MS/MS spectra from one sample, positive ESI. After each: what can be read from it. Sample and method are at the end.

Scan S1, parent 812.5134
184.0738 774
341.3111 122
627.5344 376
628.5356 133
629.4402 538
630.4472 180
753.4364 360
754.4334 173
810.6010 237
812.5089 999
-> Neutral losses: C3H9N to 753.4364. Formula: undetermined. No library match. Retention time: 10.2 min.

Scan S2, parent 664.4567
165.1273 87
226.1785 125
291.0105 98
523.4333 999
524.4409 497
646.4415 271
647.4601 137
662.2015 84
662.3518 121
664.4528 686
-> Neutral losses: H2O to 646.4415, C2H8NO4P to 523.4333. Formula: undetermined. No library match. Retention time: 11.0 min.

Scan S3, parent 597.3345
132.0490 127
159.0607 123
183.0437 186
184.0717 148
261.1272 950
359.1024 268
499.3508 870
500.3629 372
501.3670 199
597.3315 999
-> [M+H]+ of C27H53N2O8PS; probably hexadecanoyl-4'-phosphopantetheine, CCCCCCCCCCCCCCCC(=O)SCCNC(=O)CCNC(=O)C(O)C(C)(C)COP(=O)(O)O or a near isomer. (p = 0.73). Retention time: 10.0 min.
Peaks: 184.0717 C5H15NO4P+ | 359.1024 C11H24N2O7PS+ | 597.3315 C27H54N2O8PS+ precursor
Possible structures for C27H53N2O8PS [M+H]+ (probability): hexadecanoyl-4'-phosphopantetheine, CCCCCCCCCCCCCCCC(=O)SCCNC(=O)CCNC(=O)C(O)C(C)(C)COP(=O)(O)O 0.73 | something else 0.27

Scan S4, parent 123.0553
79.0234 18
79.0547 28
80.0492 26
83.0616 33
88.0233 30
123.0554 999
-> Ion C6H7N2O+, likely [M+H]+ of C6H6N2O; structure open. Retention time: 11.4 min.

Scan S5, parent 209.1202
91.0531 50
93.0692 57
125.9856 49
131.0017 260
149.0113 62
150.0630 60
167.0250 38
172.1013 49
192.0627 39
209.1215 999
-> Formula: undetermined. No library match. Retention time: 9.8 min.

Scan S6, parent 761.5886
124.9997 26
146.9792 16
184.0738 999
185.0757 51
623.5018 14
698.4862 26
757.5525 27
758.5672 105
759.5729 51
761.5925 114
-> Probably PC 34:1, C42H82NO8P, as [M+H]+. What was isolated is the M+1 isotope of that ion. (p = 0.87). Retention time: 11.5 min.

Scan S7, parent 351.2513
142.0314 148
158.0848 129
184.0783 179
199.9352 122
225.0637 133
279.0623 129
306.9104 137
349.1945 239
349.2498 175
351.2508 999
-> Ion formula C19H36NaO4+; adduct and structure open. Another ion of the same compound would help confirm this. Some main peaks are unassigned, so the spectrum may be mixed. Retention time: 9.6 min.

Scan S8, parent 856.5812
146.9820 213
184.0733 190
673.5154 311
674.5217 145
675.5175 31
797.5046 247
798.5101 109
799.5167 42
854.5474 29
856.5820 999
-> A weak lead: PC 40:6, C48H84NO8P, [M+Na]+. (p = 0.53). Retention time: 10.0 min.
Peaks: 146.9820 C2H5NaO4P+ | 797.5046 C45H75NaO8P+ loss of C3H9N | 799.5167 C45H77NaO8P+ loss of C3H7N | 856.5820 C48H84NNaO8P+ precursor

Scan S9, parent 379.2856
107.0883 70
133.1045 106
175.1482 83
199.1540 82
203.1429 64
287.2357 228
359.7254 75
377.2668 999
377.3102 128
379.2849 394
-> Ion formula C23H39O4+; adduct and structure open. A better scan would help confirm this. Retention time: 9.9 min.

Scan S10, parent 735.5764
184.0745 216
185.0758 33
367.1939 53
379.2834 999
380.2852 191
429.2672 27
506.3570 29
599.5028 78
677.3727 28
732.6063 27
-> Best ion formula, uncertain: C42H80NaO8+. (p = 0.84). Retention time: 10.4 min.
Peaks: 379.2834 C23H39O4+

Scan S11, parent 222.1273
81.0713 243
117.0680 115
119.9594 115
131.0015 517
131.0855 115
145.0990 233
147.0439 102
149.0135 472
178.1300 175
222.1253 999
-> Formula: undetermined. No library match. Retention time: 10.0 min.

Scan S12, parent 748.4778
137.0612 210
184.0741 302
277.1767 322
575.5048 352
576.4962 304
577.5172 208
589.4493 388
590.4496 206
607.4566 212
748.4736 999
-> Neutral losses: C2H8NO4P to 607.4566. Formula: undetermined. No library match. Retention time: 10.2 min.

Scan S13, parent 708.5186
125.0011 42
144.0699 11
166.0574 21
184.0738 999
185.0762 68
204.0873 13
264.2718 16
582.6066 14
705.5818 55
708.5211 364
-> Best ion formula, uncertain: C37H75NO9P+. Likely class: Glycerophospholipids. (p = 0.77). Retention time: 10.7 min.
Possible structures for C37H75NO9P [M]+ (probability): CCCCCCCCCCCCCCCC(=O)OCC(COP(=O)(O)OCC[N+](C)(C)C)OC(=O)CCCCCCCCCCCOC 0.09 | something else 0.91

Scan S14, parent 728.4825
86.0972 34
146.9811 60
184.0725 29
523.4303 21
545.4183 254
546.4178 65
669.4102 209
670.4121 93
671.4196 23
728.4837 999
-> Probably PC 29:1;O, C37H72NO9P, as [M+Na]+. (p = 0.83). Retention time: 11.1 min.
Peaks: 86.0972 C5H12N+ | 146.9811 C2H5NaO4P+ | 669.4102 C34H63NaO9P+ loss of C3H9N | 671.4196 C34H65NaO9P+ loss of C3H7N | 728.4837 C37H72NNaO9P+ precursor

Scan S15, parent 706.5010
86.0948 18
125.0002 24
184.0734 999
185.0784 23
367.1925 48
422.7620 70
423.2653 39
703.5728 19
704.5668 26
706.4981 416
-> A weak lead: PS O-31:1, C37H72NO9P, [M+H]+. (p = 0.52). Retention time: 11.1 min.
Peaks: 184.0734 C5H15NO4P+ | 706.4981 C37H73NO9P+ precursor

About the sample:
Organism or sample type: Mus musculus
Instrument: maXis
Sample: health: autism spectrum disorder model
Data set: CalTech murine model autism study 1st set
